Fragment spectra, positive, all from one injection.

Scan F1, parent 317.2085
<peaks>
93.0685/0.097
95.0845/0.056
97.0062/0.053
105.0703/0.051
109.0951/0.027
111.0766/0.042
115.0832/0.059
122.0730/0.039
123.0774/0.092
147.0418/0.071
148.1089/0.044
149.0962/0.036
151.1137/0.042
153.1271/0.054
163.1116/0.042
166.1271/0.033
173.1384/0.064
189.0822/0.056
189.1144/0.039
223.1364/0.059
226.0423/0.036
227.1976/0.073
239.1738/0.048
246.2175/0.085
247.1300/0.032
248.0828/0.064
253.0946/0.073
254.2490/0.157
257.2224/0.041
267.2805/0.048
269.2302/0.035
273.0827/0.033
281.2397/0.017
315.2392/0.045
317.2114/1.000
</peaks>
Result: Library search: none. No confident formula. Low-mass fragments fit 173.1384 C7H17N4O+, 163.1116 C11H15O+, 153.1271 C10H17O+, 95.0845 C7H11+. Observed at 5.0 min.

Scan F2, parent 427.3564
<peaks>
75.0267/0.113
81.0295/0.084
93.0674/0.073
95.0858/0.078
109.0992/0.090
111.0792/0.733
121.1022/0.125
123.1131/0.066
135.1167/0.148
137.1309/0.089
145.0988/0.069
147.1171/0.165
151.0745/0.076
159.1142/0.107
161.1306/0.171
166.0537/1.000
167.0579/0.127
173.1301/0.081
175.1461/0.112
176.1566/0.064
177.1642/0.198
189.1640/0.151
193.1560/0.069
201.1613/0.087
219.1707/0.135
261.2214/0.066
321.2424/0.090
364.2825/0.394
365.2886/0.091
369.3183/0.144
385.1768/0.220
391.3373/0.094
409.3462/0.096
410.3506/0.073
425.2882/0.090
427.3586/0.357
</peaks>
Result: Peaks explained: 409.3462 C29H45O+, 147.1171 C11H15+, 137.1309 C10H17+, 135.1167 C10H15+, 111.0792 C7H11O+, 95.0858 C7H11+. Best ion formula, uncertain: C29H47O2+. Much of the strong signal is not assigned to this ion. Observed at 5.0 min.

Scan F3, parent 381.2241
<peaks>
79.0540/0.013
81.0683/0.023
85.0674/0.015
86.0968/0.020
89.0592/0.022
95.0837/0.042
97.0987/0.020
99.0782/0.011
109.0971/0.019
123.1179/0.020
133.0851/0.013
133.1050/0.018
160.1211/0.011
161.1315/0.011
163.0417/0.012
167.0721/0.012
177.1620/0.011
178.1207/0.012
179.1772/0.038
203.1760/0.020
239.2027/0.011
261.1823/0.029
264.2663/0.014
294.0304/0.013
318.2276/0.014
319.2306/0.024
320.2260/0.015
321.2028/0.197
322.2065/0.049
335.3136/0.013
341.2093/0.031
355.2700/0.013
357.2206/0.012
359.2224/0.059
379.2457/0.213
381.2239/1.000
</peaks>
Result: Best ion formula, uncertain: C19H34NaO6+. A better scan would help confirm this. Observed at 5.1 min.

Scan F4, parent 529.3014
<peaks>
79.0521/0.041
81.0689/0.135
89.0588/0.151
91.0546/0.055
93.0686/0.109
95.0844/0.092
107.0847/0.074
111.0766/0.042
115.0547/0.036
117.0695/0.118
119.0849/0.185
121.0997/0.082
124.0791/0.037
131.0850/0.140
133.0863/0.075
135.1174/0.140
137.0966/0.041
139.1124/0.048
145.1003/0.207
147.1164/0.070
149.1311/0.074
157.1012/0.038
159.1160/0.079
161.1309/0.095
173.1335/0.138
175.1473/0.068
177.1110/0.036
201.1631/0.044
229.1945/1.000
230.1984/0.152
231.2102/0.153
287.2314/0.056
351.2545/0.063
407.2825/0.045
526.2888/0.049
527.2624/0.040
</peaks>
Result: Best ion formula, uncertain: C28H41N4O6+. The call may need more than this one scan. Observed at 5.1 min.

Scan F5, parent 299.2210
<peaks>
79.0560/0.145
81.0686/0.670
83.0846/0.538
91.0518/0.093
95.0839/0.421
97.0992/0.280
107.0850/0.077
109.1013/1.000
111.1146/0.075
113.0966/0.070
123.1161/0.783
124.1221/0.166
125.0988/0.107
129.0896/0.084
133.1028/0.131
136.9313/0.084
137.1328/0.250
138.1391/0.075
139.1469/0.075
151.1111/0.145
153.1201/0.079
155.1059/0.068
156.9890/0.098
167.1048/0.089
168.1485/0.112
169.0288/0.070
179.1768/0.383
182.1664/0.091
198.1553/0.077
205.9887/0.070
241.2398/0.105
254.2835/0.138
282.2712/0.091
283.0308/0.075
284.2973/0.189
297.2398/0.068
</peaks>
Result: Best ion formula, uncertain: C17H31O4+. A better scan would help confirm this. Observed at 5.1 min.

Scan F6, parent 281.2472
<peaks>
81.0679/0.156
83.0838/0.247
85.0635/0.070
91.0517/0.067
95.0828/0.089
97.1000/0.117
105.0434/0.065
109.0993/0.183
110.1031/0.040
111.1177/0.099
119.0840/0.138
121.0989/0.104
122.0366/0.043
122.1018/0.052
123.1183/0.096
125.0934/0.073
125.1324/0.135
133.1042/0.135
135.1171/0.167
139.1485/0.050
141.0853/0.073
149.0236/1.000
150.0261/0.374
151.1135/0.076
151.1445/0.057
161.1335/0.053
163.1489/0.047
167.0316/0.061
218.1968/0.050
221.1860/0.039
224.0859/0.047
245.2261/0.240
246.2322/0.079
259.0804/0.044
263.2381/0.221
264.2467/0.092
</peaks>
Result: Fragments: 245.2261 C18H29+, 135.1171 C10H15+, 119.0840 C9H11+. Composition C18H33O2+; not identified further. Much of the strong signal is not assigned to this ion. Observed at 5.1 min.

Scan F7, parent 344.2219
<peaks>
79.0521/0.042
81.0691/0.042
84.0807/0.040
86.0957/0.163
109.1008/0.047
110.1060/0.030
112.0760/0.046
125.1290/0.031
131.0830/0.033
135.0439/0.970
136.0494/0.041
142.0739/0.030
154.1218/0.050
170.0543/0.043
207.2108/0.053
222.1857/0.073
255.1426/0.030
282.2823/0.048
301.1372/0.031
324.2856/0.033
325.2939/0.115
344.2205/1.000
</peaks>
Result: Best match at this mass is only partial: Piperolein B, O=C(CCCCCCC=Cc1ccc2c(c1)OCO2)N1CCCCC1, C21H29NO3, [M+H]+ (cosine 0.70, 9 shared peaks). Formula candidates: C21H30NO3+, score 0.74. If right, neutral C21H29NO3, [M+H]+. Under C21H30NO3+: fragments: 135.0439 C8H7O2+, 86.0957 C5H12N+. Observed at 5.1 min.

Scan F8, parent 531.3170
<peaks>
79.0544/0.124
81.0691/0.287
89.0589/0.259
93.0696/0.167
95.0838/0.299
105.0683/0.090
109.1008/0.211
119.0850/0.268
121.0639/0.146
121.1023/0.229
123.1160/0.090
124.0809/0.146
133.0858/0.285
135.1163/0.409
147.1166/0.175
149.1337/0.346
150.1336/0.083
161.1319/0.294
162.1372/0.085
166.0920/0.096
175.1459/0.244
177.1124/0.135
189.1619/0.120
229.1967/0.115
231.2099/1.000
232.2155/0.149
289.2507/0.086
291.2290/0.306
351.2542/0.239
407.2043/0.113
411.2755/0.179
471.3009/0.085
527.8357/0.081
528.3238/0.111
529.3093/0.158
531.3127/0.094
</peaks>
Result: Fragment formulas: 231.2099 C17H27+, 161.1319 C12H17+, 135.1163 C10H15+, 81.0691 C6H9+. C27H47O10+; most likely C27H46O10 as [M+H]+. No structure assigned. Observed at 5.1 min.

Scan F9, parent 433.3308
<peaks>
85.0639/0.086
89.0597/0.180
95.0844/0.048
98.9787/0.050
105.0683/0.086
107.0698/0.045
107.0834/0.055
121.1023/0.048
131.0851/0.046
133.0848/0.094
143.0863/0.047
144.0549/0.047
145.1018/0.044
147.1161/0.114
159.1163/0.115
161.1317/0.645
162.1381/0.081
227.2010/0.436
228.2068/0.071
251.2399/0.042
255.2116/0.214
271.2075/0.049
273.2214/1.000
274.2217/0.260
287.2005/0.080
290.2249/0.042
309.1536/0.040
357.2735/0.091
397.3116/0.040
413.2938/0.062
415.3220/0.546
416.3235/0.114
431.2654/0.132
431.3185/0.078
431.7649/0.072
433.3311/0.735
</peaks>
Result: Main product ions: 161.1317 C12H17+, 159.1163 C12H15+, 147.1161 C11H15+. C27H45O4+; most likely C27H44O4 as [M+H]+. No structure assigned. Observed at 5.2 min.

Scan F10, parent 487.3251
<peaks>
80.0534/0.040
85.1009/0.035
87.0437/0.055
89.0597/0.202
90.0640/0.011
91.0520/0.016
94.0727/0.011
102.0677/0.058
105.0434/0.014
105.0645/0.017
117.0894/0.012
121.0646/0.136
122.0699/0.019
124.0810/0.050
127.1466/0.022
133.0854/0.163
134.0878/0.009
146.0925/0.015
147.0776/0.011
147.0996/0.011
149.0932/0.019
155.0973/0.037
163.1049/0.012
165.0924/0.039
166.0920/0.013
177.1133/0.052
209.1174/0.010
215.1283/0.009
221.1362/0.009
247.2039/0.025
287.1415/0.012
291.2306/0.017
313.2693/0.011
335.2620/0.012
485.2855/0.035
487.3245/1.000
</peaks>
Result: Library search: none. No confident formula. Low-mass fragments fit 133.0854 C6H13O3+, 121.0646 C8H9O+, 89.0597 C4H9O2+, 87.0437 C4H7O2+, 85.1009 C6H13+. Observed at 5.3 min.

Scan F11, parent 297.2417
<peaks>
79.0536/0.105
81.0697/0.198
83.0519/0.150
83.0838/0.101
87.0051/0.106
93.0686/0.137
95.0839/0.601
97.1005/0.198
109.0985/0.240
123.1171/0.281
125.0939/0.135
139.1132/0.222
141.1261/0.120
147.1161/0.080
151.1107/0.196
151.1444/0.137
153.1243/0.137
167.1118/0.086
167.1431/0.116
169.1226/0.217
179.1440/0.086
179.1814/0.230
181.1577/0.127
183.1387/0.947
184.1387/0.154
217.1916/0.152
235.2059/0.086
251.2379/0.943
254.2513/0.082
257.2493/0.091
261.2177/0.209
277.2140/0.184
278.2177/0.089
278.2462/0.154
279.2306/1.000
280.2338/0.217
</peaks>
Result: Composition C18H33O3+; not identified further. A better scan would help confirm this. Observed at 5.3 min.

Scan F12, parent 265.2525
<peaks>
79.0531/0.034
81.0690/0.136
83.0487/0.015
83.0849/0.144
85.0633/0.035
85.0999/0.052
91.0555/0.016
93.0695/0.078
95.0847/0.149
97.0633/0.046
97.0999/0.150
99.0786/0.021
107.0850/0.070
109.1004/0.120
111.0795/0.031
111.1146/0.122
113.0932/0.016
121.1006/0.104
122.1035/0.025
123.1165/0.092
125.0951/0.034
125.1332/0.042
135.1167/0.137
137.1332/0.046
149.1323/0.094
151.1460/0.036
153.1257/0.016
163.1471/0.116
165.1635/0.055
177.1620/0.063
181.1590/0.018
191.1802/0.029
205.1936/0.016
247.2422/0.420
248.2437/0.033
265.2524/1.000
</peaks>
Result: Main product ions: 135.1167 C10H15+, 109.1004 C8H13+, 97.0999 C7H13+, 95.0847 C7H11+, 83.0849 C6H11+, 81.0690 C6H9+. Composition C18H33O+; not identified further. Class: Fatty Acyls. Observed at 5.5 min.

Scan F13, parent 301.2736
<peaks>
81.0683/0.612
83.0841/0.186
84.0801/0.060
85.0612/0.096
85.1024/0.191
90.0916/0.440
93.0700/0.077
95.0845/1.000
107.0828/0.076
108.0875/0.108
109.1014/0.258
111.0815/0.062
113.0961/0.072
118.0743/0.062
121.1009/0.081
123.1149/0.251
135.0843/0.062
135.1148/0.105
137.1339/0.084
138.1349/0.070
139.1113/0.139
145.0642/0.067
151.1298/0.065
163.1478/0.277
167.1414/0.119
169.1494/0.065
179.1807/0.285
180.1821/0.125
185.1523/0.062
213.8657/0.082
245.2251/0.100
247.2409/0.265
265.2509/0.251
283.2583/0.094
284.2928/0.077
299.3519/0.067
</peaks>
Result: Peaks explained: 265.2509 C18H33O+, 247.2409 C18H31+, 163.1478 C12H19+, 139.1113 C9H15O+, 109.1014 C8H13+, 95.0845 C7H11+. Composition C18H37O3+; not identified further. Observed at 5.5 min.

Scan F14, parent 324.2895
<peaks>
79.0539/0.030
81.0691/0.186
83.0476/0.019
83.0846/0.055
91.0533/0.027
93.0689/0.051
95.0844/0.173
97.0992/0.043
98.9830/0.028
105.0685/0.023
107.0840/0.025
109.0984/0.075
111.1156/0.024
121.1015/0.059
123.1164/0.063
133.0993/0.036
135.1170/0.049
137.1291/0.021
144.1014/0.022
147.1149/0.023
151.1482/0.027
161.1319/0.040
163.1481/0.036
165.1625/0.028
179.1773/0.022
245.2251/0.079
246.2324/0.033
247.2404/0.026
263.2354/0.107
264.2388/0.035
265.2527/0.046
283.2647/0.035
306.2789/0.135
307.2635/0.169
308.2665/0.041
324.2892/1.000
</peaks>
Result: Fragment formulas: 306.2789 C20H36NO+, 263.2354 C18H31O+, 245.2251 C18H29+, 123.1164 C9H15+, 95.0844 C7H11+, 81.0691 C6H9+. C20H38NO2+; most likely C20H37NO2 as [M+H]+. No structure assigned. Observed at 5.5 min.

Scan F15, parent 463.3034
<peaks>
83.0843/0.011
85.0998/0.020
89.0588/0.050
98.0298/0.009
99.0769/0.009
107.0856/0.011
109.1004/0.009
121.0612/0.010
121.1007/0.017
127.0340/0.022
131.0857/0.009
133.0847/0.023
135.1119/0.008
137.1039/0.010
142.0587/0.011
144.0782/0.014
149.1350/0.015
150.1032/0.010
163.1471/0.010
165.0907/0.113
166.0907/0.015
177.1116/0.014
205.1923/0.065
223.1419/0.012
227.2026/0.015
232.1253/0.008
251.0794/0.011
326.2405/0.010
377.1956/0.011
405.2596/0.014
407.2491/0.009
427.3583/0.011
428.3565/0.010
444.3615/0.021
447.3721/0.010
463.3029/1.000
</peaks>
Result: C25H44NaO6+; most likely C25H44O6 as [M+Na]+. No structure assigned. Another ion of the same compound would help confirm this. Observed at 5.5 min.

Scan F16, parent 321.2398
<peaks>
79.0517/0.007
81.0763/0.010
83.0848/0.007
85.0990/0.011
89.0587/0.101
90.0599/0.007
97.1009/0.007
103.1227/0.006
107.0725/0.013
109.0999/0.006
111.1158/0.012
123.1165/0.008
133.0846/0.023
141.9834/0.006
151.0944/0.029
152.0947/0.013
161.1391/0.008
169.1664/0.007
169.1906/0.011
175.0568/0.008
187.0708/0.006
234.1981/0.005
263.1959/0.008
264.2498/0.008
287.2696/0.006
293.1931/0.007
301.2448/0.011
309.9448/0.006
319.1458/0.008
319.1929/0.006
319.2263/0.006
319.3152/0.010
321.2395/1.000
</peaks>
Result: Fragment formulas: 263.1959 C15H28NaO2+, 123.1165 C9H15+, 111.1158 C8H15+, 109.0999 C8H13+, 97.1009 C7H13+, 83.0848 C6H11+. Best ion formula, uncertain: C18H34NaO3+. Observed at 5.6 min.
Possible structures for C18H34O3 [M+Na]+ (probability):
- 0.46 methyl 2-tetradecyloxirane-2-carboxylate, CCCCCCCCCCCCCCC1(C(=O)OC)CO1
- 0.54 not listed

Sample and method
Organism: Homo sapiens
MS platform: maXis
Extract: 90% ethanol
Material: feces (swab extract)
Dataset: AMG 500 09202016
MassIVE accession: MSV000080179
